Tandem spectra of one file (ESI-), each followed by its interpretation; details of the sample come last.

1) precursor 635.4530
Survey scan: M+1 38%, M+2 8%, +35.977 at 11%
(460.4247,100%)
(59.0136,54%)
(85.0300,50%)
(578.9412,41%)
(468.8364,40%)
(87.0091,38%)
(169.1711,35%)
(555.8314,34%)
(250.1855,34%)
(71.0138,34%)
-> Ion formula probably C37H63O8-. A better scan would help confirm this. Observed at 2.6 min. Collision energy 53.

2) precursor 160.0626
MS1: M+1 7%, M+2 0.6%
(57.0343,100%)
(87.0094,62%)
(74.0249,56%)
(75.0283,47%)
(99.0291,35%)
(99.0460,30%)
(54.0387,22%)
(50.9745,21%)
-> Ion formula probably C6H10NO4-. Confidence 0.84. Observed at 2.6 min. Collision energy 53.
Ranked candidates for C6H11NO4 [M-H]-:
  CC(CC(N)C(=O)O)C(=O)O, p=22%
  hydroxybutyrylglycine, O=C(O)CNC(=O)CCCO, p=6%
  N-acetyl-threonine, CC(=O)NC(C(=O)O)C(C)O, p=5%
  3,5-dihydroxy-4-methyloxolane-2-carboxamide, CC1C(O)OC(C(N)=O)C1O, p=3%
  none of these, p=64%
Peak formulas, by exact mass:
  99.0460 C5H7O2- (loss of CH3NO2)
  87.0094 C3H3O3- (loss of C3H7NO)
  74.0249 C2H4NO2- (loss of C4H6O2)
  57.0343 C3H5O- (loss of C3H5NO3)

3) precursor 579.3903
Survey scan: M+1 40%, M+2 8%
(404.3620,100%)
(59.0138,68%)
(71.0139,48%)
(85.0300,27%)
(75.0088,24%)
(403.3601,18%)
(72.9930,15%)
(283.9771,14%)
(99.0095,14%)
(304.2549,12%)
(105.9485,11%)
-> Ion formula probably C33H55O8-. Confidence 0.57. Observed at 2.6 min. Collision energy 53.
Ranked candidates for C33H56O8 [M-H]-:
  CCCCCCCCCCCCCCCCCCCCCc1cc(O)cc(OC2OC(C(=O)O)C(O)C(O)C2O)c1 (in silico), p=13%
  none of these, p=87%
Peak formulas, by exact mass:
  403.3601 C27H47O2- (loss of C6H8O6)
  99.0095 C4H3O3-
  85.0300 C4H5O2-
  75.0088 C2H3O3-
  72.9930 C2HO3-
  71.0139 C3H3O2-
  59.0138 C2H3O2-

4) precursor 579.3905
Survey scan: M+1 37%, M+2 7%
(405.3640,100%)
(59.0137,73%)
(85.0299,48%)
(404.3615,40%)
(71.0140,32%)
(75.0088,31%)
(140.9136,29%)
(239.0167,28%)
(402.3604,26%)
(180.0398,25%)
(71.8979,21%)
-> The ion is C33H55O8-. A better scan would help confirm this. Much of the strong signal is not assigned to this ion. Observed at 2.7 min. Collision energy 53.

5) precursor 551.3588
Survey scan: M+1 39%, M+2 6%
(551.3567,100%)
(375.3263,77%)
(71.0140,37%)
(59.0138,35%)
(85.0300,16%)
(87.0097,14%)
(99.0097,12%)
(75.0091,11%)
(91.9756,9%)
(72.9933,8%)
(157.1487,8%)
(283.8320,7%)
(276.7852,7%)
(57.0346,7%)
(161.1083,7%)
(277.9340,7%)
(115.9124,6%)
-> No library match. Formula: undetermined. Observed at 2.7 min. Collision energy 53.

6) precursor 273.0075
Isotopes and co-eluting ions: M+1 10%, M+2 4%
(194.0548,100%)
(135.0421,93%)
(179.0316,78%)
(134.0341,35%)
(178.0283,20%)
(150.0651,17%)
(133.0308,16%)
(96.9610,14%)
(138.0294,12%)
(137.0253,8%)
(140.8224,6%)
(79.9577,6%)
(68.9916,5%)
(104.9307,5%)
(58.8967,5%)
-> Ion formula probably C10H9O7S-. Much of the strong signal is not assigned to this ion. Observed at 2.8 min. Collision energy 53.

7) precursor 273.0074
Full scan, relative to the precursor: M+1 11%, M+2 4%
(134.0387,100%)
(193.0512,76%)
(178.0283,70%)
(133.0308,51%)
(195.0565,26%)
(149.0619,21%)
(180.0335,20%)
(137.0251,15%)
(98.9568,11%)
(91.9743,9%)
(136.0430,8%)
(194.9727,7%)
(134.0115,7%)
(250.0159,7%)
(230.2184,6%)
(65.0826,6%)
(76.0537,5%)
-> Ion formula probably C10H9O7S-. The call may need more than this one scan. Confidence 0.56. Observed at 2.9 min. Collision energy 53.
Ranked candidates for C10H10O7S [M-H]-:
  ferulic acid 4-sulfate, COc1cc(C=CC(=O)O)ccc1OS(=O)(=O)O, p=13%
  none of these, p=87%
Peak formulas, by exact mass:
  193.0512 C10H9O4- (loss of SO3)
  178.0283 C9H6O4-•
  149.0619 C9H9O2- (loss of CO5S)
  137.0251 C7H5O3- (loss of C3H4O4S)
  134.0387 C8H6O2-•
  133.0308 C8H5O2- (loss of C2H4O5S)

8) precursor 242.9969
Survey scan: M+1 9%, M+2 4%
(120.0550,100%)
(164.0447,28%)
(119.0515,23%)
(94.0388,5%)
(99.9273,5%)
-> The ion is C9H7O6S-. A better scan would help confirm this. Much of the strong signal is not assigned to this ion. Observed at 3.0 min. Collision energy 53.

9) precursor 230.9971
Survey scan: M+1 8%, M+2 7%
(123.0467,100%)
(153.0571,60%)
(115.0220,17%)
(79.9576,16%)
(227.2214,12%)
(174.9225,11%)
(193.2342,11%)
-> The ion is C8H7O6S-. A better scan would help confirm this. Much of the strong signal is not assigned to this ion. Observed at 3.0 min. Collision energy 53.

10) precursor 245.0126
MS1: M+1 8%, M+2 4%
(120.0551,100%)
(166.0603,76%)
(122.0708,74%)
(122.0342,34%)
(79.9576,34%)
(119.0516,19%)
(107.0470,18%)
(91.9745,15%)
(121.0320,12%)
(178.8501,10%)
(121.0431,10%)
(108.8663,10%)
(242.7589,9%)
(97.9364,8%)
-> Ion formula probably C9H9O6S-. Much of the strong signal is not assigned to this ion. Observed at 3.1 min. Collision energy 53.

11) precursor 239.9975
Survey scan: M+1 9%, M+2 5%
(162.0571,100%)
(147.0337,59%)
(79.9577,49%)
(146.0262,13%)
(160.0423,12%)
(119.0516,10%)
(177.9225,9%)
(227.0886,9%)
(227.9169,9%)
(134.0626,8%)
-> The ion is C9H6NO5S-. A better scan would help confirm this. Much of the strong signal is not assigned to this ion. Observed at 3.1 min. Collision energy 53.

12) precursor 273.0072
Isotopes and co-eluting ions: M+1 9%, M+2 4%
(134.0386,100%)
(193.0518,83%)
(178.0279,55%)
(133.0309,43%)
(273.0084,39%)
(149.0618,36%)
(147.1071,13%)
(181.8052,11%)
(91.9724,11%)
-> Tentatively ferulic acid 4-sulfate, COc1cc(C=CC(=O)O)ccc1OS(=O)(=O)O (C10H10O7S, [M-H]-). Class: Cinnamic acids and derivatives. Confidence 0.55. Observed at 3.2 min. Collision energy 53.
Ranked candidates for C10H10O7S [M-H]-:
  ferulic acid 4-sulfate, COc1cc(C=CC(=O)O)ccc1OS(=O)(=O)O, p=55%
  Isoferulic acid 3-sulfate, COc1ccc(C=CC(=O)O)cc1OS(=O)(=O)O, p=9%
  none of these, p=36%
Peak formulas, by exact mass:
  273.0084 C10H9O7S- (precursor)
  193.0518 C10H9O4- (loss of SO3)
  178.0279 C9H6O4-•
  149.0618 C9H9O2- (loss of CO5S)
  134.0386 C8H6O2-•
  133.0309 C8H5O2- (loss of C2H4O5S)

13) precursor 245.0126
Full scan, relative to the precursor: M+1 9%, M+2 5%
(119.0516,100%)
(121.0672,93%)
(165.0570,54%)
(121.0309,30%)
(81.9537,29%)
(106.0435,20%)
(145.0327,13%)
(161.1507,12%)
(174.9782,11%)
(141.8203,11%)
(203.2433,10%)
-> Ion formula probably C9H9O6S-. A better scan would help confirm this. Confidence 0.71. Observed at 3.2 min. Collision energy 53.
Ranked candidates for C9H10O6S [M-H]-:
  3-(3-Hydroxyphenyl)propionic acid sulfate, O=C(O)CCc1cccc(OS(=O)(=O)O)c1, p=28%
  none of these, p=72%
Peak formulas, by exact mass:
  165.0570 C9H9O3- (loss of SO3)
  145.0327 C6H9O2S- (loss of C3O4)
  121.0672 C8H9O- (loss of CO5S)
  121.0309 C7H5O2- (loss of C2H4O4S)
  119.0516 C8H7O- (loss of CH2O5S)
  106.0435 C7H6O-•

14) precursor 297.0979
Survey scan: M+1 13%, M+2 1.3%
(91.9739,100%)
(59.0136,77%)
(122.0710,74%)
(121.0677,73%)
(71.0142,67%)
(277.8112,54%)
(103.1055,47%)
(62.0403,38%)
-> The ion is C14H17O7-. A better scan would help confirm this. Much of the strong signal is not assigned to this ion. Observed at 3.3 min. Collision energy 53.

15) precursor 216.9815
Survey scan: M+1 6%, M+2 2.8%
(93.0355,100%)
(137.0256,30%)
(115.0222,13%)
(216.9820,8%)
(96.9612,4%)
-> Ion formula probably C7H5O6S-. Confidence 0.80. Observed at 3.3 min. Collision energy 53.
Ranked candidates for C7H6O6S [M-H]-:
  4-Hydroxybenzoic acid sulfate, O=C(O)c1ccc(OS(=O)(=O)O)cc1, p=11%
  3-Hydroxybenzoic acid sulfate, O=C(O)c1cccc(OS(=O)(=O)O)c1, p=10%
  none of these, p=79%
Peak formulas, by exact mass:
  216.9820 C7H5O6S- (precursor)
  137.0256 C7H5O3- (loss of SO3)
  96.9612 HO4S- (loss of C7H4O2)
  93.0355 C6H5O- (loss of CO5S)

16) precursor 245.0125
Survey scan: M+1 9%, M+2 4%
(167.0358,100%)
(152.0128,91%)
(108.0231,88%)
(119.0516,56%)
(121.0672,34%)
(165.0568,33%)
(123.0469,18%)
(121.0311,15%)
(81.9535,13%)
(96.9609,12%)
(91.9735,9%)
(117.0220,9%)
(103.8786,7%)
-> C9H9O6S-; most likely C9H10O6S as [M-H]-. No structure assigned. Confidence 0.86. Observed at 3.3 min. Collision energy 53.
Ranked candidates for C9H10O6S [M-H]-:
  2-[4-(sulfooxy)phenyl]propanoic acid, CC(C(=O)O)c1ccc(OS(=O)(=O)O)cc1, p=23%
  3-(3-Hydroxyphenyl)propionic acid sulfate, O=C(O)CCc1cccc(OS(=O)(=O)O)c1, p=8%
  none of these, p=69%
Peak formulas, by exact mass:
  167.0358 C8H7O4- (loss of CH2O2S)
  165.0568 C9H9O3- (loss of SO3)
  152.0128 C7H4O4-•
  121.0672 C8H9O- (loss of CO5S)
  119.0516 C8H7O- (loss of CH2O5S)
  108.0231 C6H4O2-•
  96.9609 HO4S- (loss of C9H8O2)

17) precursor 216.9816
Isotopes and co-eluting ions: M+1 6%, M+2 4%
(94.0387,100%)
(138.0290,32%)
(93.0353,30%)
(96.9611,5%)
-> Ion formula probably C7H5O6S-. Much of the strong signal is not assigned to this ion. Observed at 3.4 min. Collision energy 53.

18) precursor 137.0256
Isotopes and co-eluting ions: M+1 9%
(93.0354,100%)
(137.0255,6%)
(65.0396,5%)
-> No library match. Formula: undetermined. Precursor loses CO2 to 93.0354. Observed at 3.4 min. Collision energy 53.

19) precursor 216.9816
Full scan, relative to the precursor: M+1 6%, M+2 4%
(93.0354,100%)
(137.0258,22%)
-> Ion formula probably C7H5O6S-. Confidence 0.80. Observed at 3.4 min. Collision energy 53.
Ranked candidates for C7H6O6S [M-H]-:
  4-Hydroxybenzoic acid sulfate, O=C(O)c1ccc(OS(=O)(=O)O)cc1, p=11%
  3-Hydroxybenzoic acid sulfate, O=C(O)c1cccc(OS(=O)(=O)O)c1, p=10%
  none of these, p=79%
Peak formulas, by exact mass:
  137.0258 C7H5O3- (loss of SO3)
  93.0354 C6H5O- (loss of CO5S)

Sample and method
Organism: Rattus norvegicus
Acquired on: Thermo Q Exactive Orbitrap
Preparation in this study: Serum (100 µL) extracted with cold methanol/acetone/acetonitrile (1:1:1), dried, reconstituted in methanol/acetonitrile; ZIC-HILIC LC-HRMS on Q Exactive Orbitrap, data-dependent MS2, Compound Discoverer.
Sample: treatment: fluoxetine; dose: 15 mg/kg/day; time: 3 weeks treatment; health: chronic social isolation (depression model); material: serum
Dataset: Potential serum metabolite markers and predictive features of depressive-like behavior and effective fluoxetine treatment in chronically socially isolated rats
Accession: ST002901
